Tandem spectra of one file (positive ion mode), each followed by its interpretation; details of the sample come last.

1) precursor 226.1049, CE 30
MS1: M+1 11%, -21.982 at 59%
mz=167.0312 int=100 [C6H8NaO4+ (C3H9N lost)], mz=194.1149 int=41, mz=104.9926 int=28,
mz=105.9961 int=14, mz=92.1041 int=12, mz=107.0109 int=11 [C4H4NaO2+],
mz=73.8759 int=7, mz=179.8499 int=7
Assignment: Likely Acetylcarnitine, CC(=O)OC(CC(=O)O)C[N+](C)(C)C (C9H17NO4, [M+Na]+). This ion alone may not settle the call. Observed at 0.3 min.

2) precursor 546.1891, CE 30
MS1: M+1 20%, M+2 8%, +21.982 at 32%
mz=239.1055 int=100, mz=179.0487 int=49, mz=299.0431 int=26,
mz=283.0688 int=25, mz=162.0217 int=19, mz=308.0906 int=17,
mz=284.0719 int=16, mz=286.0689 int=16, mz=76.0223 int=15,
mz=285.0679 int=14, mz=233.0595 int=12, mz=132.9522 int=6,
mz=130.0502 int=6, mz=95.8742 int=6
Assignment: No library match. No formula scored well. Observed at 0.2 min.

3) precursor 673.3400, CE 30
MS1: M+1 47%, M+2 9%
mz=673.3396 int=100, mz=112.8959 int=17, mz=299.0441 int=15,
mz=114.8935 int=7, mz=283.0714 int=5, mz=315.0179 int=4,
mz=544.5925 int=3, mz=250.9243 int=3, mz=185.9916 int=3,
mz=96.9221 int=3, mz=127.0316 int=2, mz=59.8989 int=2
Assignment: Best ion formula, uncertain: C28H58KO15+. This ion alone may not settle the call. Observed at 0.3 min.

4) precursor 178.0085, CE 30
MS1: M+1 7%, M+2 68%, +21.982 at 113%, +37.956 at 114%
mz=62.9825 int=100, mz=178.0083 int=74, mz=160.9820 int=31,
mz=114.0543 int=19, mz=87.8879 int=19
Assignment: Likely inorganic or metal-containing ion. Observed at 0.4 min.

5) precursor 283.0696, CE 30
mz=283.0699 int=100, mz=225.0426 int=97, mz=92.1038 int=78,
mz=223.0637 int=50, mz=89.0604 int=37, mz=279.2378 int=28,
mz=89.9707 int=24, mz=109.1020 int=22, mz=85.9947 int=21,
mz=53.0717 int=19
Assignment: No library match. No formula scored well. The spectrum may be mixed. Observed at 1.1 min.

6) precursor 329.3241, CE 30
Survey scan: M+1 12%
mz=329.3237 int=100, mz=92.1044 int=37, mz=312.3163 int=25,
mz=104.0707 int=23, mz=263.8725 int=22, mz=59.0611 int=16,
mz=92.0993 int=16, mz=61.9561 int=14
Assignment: Ion formula C20H42NO2+; adduct and structure open. What was isolated is the M+1 isotope of that ion. Observed at 1.7 min.

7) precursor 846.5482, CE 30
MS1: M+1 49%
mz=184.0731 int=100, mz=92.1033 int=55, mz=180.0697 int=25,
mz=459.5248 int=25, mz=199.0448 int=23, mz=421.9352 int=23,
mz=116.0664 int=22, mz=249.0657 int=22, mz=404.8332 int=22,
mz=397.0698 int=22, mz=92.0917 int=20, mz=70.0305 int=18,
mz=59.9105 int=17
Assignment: Best ion formula, uncertain: C44H81NO12P+. Observed at 1.4 min.

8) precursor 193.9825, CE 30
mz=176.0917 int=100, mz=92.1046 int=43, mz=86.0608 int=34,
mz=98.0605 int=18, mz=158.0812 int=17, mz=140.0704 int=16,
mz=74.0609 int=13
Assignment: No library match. No formula scored well. The spectrum may be mixed. Observed at 0.4 min.

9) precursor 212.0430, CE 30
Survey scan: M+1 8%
mz=90.0553 int=100 [C3H8NO2+], mz=114.0665 int=85 [C4H8N3O+ (H3PO4 lost)], mz=212.0433 int=68 [C4H11N3O5P+ precursor],
mz=92.1015 int=42, mz=123.9799 int=23 [CH3NO4P+ (C3H8N2O lost)], mz=124.9382 int=22,
mz=120.0772 int=20 [C3H10N3O2+ (CHO3P lost)], mz=66.9643 int=19, mz=54.0846 int=18
Assignment: Likely Phosphocreatine, CN(CC(=O)O)C(=N)NP(=O)(O)O (C4H10N3O5P, [M+H]+). Likely class: Carboxylic acids and derivatives. Observed at 0.5 min.
Chance of each structure for C4H10N3O5P [M+H]+: Phosphocreatine, CN(CC(=O)O)C(=N)NP(=O)(O)O, p=0.88; other, p=0.12

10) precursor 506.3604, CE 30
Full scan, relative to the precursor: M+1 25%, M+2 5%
mz=104.1073 int=100 [C5H14NO+], mz=506.3611 int=72 [C26H53NO6P+ precursor], mz=92.1029 int=47,
mz=365.3052 int=32 [C23H41O3+], mz=86.0970 int=24 [C5H12N+], mz=184.0734 int=21 [C5H15NO4P+],
mz=181.0258 int=17 [C5H10O5P+], mz=240.1015 int=17, mz=125.0000 int=16 [C2H6O4P+]
Assignment: Ion C26H53NO6P+, likely [M+H]+ of C26H52NO6P; structure open. Observed at 1.9 min.

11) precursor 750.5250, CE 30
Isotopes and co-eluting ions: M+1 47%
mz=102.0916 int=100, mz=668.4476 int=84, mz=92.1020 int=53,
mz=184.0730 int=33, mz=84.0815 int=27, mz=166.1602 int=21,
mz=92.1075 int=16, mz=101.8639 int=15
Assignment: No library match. No formula scored well. Observed at 1.7 min.

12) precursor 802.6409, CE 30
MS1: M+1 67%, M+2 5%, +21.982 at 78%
mz=184.0732 int=100, mz=86.0970 int=6 [C5H12N+], mz=92.1041 int=4,
mz=104.1078 int=3, mz=71.0598 int=3, mz=781.5585 int=3,
mz=164.8343 int=3, mz=690.2744 int=3, mz=204.9034 int=3,
mz=90.1175 int=2
Assignment: A weak lead: SM 39:3;O3, C44H85N2O7P, [M+NH4]+. Observed at 3.0 min.

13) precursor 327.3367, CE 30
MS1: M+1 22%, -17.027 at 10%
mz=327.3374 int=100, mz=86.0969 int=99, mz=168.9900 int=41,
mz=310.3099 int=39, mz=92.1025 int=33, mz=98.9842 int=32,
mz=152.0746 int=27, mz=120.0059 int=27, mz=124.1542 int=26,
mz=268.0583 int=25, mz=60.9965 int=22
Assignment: Ion C20H43N2O+, likely [M+H]+ of C20H42N2O; structure open. Observed at 1.6 min.

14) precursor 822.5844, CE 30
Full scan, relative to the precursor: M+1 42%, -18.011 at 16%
mz=184.0732 int=100 [C5H15NO4P+], mz=86.0970 int=8 [C5H12N+], mz=124.9995 int=4 [C2H6O4P+],
mz=458.1160 int=4, mz=264.0986 int=4, mz=95.8685 int=4,
mz=411.8071 int=4, mz=57.0703 int=3
Assignment: Best ion formula, uncertain: C43H85NO11P+. This ion alone may not settle the call. Observed at 2.1 min.

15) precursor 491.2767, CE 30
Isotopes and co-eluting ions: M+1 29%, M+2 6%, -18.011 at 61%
mz=155.0103 int=100 [C3H8O5P+], mz=95.0860 int=95 [C7H11+], mz=337.2735 int=89,
mz=81.0701 int=81 [C6H9+], mz=93.0702 int=75 [C7H9+], mz=59.0614 int=73,
mz=346.2139 int=68 [C21H30O4+•], mz=90.8984 int=56, mz=51.9498 int=50
Assignment: A weak lead: LPG 18:2, C24H45O9P, [M+H-H2O]+. Observed at 1.4 min.

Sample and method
Species: Homo sapiens
Acquired on: Thermo Q Exactive Orbitrap
Study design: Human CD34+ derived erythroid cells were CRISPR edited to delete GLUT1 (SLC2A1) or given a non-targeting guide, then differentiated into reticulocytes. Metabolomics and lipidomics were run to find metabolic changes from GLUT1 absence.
Method: lipidomics, positive mode
Extract: MeOH:MeCN:H2O (5:3:2)
Material: cultured CD34+-derived reticulocytes
Dataset: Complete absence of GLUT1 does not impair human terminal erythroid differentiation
